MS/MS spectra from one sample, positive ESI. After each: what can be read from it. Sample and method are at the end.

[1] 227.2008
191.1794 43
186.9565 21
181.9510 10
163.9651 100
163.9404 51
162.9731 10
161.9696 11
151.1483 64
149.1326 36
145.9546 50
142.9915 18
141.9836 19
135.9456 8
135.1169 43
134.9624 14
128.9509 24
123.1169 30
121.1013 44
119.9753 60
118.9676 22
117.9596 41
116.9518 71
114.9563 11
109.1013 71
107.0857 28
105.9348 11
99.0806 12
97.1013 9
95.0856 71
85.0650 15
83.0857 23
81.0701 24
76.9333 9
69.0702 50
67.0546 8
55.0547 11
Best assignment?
C14H27O2+; most likely C14H26O2 as [M+H]+. No structure assigned. Much of the strong signal is not assigned to this ion. Retention time: 4.7 min.

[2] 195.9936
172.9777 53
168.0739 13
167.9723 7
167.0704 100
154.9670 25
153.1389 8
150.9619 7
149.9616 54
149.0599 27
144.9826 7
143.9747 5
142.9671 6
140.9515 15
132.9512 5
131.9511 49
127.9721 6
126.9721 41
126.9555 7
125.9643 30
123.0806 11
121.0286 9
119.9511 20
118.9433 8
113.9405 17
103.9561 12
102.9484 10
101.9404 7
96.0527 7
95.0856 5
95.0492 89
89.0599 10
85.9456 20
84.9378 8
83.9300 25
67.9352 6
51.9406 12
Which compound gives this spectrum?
Reads as inorganic or metal-containing ion. Retention time: 4.7 min.

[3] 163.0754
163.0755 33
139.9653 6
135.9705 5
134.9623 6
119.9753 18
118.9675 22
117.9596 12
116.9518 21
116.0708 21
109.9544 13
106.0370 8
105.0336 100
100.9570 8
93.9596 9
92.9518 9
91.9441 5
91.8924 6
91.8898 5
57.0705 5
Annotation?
Ion formula C10H11O2+; adduct and structure open. Retention time: 4.7 min.

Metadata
Organism: Mus musculus
Acquired on: Q Exactive
Run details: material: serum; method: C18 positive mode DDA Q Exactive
Data set: Maternal Infant Mouse Antibiotics
Keywords: antibiotics, milk
Accession: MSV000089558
